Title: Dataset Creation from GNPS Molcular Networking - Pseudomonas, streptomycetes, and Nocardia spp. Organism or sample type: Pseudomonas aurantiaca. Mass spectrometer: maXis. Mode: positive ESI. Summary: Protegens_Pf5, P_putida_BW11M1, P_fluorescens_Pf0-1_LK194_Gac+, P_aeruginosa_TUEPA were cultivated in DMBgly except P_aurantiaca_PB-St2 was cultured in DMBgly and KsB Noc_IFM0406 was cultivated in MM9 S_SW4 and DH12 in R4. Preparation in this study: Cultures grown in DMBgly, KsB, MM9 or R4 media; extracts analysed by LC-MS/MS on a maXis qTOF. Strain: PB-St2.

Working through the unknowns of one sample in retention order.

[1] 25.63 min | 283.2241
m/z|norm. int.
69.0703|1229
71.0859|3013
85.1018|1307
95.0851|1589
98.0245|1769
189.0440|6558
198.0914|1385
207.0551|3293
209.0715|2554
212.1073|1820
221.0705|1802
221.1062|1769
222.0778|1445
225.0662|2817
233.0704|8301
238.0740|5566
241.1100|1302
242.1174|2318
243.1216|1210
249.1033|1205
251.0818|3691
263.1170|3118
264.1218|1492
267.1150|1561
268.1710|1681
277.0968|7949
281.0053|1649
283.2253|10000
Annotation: By mass alone: 85.1018 C6H13+, 71.0859 C5H11+, 69.0703 C5H9+. No formula scored well. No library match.

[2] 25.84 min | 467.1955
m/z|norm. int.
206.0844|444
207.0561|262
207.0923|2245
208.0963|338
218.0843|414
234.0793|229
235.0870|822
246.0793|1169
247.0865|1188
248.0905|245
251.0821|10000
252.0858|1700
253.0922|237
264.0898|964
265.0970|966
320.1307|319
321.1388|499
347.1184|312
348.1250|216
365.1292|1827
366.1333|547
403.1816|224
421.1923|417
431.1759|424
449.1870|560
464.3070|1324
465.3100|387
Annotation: Tentative composition C29H27N2O4+. Confidence 0.61.
Peaks:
m/z 449.1870 C29H25N2O3+ (loss of H2O)
m/z 431.1759 C29H23N2O2+ (loss of 2 H2O)
m/z 421.1923 C28H25N2O2+ (loss of CH2O2)
m/z 365.1292 C24H17N2O2+
m/z 321.1388 C23H17N2+
m/z 265.0970 C16H13N2O2+
m/z 251.0821 C15H11N2O2+
m/z 247.0865 C16H11N2O+
m/z 246.0793 C16H10N2O+•
m/z 235.0870 C15H11N2O+
m/z 207.0923 C14H11N2+

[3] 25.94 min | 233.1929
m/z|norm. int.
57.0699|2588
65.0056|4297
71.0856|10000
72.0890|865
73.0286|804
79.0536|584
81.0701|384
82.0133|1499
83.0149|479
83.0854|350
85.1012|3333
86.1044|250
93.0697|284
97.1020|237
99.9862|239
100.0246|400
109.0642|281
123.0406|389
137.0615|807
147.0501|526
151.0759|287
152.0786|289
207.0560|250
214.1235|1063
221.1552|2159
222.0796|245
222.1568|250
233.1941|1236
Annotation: C13H29OS+; most likely C13H28OS as [M+H]+. No structure assigned. Confidence 0.88.
Peaks:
m/z 233.1941 C13H29OS+ precursor
m/z 85.1012 C6H13+
m/z 71.0856 C5H11+
m/z 65.0056 CH5OS+
m/z 57.0699 C4H9+
Possible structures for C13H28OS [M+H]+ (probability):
1-methylsulfinyldodecane, CCCCCCCCCCCCS(C)=O (0.47)
something else (0.53)

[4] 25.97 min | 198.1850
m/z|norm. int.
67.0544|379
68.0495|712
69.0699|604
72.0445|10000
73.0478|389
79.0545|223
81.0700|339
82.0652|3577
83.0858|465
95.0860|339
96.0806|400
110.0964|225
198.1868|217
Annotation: Tentatively (NE)-N-[(Z)-dodec-2-enylidene]hydroxylamine, CCCCCCCCCC=CC=NO or a related isomer (C12H23NO, [M+H]+). Confidence 0.58.
Peaks:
m/z 198.1868 C12H24NO+ precursor
m/z 96.0806 C6H10N+
m/z 83.0858 C6H11+
m/z 82.0652 C5H8N+
m/z 72.0445 C3H6NO+
m/z 69.0699 C5H9+
m/z 68.0495 C4H6N+
Possible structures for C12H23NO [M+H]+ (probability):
(NE)-N-[(Z)-dodec-2-enylidene]hydroxylamine, CCCCCCCCCC=CC=NO (0.58)
something else (0.42)

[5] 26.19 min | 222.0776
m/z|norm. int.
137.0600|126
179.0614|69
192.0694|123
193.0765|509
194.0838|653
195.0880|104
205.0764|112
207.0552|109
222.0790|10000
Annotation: Probably not a sample metabolite as such: calcium adduct ion, CaC8H17NO2Na+. Confidence 0.62.

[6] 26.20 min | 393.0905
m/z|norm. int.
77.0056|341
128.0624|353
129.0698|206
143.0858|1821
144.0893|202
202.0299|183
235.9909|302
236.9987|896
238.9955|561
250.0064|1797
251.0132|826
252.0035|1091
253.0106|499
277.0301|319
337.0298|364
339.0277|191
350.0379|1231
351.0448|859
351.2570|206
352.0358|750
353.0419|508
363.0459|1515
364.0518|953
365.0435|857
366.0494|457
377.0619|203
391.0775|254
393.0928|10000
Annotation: Neutral losses: C3H6 to 351.0448, C4H8 to 337.0298. By mass alone: 143.0858 C11H11+, 129.0698 C10H9+. No formula scored well. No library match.

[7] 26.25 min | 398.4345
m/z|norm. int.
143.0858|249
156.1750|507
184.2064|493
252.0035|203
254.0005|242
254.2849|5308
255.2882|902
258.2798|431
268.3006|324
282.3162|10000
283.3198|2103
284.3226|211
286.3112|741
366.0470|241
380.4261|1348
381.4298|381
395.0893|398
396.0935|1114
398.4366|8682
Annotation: Tentatively decyl-hydroxy-dioctylazanium, CCCCCCCCCC[N+](O)(CCCCCCCC)CCCCCCCC or a related isomer (C26H56NO, [M]+). Likely class: Organonitrogen compounds. Confidence 0.63.
Peaks:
m/z 398.4366 C26H56NO+ precursor
m/z 380.4261 C26H54N+ (loss of H2O)
m/z 286.3112 C18H40NO+
m/z 282.3162 C19H40N+
m/z 258.2798 C16H36NO+
m/z 254.2849 C17H36N+
m/z 184.2064 C12H26N+
m/z 156.1750 C10H22N+
Possible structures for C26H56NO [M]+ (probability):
decyl-hydroxy-dioctylazanium, CCCCCCCCCC[N+](O)(CCCCCCCC)CCCCCCCC (0.63)
something else (0.37)

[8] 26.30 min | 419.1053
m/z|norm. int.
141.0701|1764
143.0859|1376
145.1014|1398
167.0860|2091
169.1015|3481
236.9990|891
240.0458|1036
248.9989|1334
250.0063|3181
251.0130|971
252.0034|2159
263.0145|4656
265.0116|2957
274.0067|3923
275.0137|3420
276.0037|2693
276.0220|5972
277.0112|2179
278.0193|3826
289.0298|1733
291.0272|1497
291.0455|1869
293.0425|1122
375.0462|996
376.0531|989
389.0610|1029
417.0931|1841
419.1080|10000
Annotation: Likely metal adduct ion. Confidence 0.63.

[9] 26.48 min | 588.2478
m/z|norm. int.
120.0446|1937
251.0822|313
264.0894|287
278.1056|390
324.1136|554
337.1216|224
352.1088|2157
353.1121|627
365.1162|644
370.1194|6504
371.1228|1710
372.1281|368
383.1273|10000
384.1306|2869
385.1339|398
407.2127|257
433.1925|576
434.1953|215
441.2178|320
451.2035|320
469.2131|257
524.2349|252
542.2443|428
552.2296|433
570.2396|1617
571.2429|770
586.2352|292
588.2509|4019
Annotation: Neutral losses: H2O to 570.2396. Formula candidates: C27H42NO11S+ (100% of fragment height). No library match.

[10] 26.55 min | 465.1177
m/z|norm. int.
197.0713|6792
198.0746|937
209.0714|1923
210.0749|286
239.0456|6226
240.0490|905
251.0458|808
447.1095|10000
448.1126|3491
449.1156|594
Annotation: Tentative composition C26H17N4O5+. Confidence 0.51.
Peaks:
m/z 447.1095 C26H15N4O4+ (loss of H2O)
m/z 239.0456 C13H7N2O3+
m/z 209.0714 C13H9N2O+
m/z 197.0713 C12H9N2O+

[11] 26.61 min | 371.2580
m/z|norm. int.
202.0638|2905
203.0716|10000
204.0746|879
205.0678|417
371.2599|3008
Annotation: Formula candidates: C24H35O3+ (73% of fragment height). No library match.

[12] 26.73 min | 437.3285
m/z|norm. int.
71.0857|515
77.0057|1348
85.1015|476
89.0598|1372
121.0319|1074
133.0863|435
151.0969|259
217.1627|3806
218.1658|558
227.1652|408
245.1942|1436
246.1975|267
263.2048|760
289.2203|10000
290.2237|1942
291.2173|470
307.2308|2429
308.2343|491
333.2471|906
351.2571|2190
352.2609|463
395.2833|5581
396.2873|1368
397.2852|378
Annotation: Tentative composition C23H49O5S+. Another ion of the same compound would help confirm this. Confidence 0.69.
Peaks:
m/z 395.2833 C20H43O5S+ (loss of C3H6)
m/z 351.2571 C18H39O4S+ (loss of C5H10O)
m/z 333.2471 C18H37O3S+
m/z 307.2308 C16H35O3S+
m/z 291.2173 C15H31O5+
m/z 289.2203 C16H33O2S+
m/z 263.2048 C14H31O2S+
m/z 245.1942 C14H29OS+
m/z 227.1652 C13H23O3+
m/z 217.1627 C12H25OS+
m/z 121.0319 C4H9O2S+
m/z 85.1015 C6H13+
m/z 77.0057 C2H5OS+
m/z 71.0857 C5H11+

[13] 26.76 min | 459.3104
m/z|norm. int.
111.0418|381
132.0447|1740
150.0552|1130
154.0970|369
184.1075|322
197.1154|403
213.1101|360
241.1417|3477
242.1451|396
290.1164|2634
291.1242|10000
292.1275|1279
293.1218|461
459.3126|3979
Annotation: C23H48NaO5S+; most likely C23H48O5S as [M+Na]+. No structure assigned. Confidence 0.71.
Peaks:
m/z 459.3126 C23H48NaO5S+ precursor
m/z 291.1242 C11H24NaO5S+
m/z 241.1417 C11H22NaO4+
m/z 197.1154 C9H18NaO3+
Possible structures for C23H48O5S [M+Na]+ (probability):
CCCCCCCCCCCCS(=O)CCOCCOCCOCCOCCC (in silico) (0.16)
something else (0.84)

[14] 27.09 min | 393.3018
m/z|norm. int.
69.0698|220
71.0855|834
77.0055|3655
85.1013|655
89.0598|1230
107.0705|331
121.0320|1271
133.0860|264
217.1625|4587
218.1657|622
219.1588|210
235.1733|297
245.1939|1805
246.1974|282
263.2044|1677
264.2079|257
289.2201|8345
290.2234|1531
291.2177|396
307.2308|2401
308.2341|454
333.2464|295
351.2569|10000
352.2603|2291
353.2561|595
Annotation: Neutral losses: C3H6 to 351.2569. By mass alone: 89.0598 C4H9O2+, 85.1013 C6H13+, 71.0855 C5H11+. Formula candidates: C21H45O4S+ (78% of fragment height). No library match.

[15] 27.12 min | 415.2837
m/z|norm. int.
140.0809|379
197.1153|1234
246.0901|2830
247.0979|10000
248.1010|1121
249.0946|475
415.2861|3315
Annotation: Tentative composition C21H44NaO4S+. Confidence 0.61.
Peaks:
m/z 415.2861 C21H44NaO4S+ precursor
m/z 247.0979 C9H20NaO4S+
m/z 197.1153 C9H18NaO3+
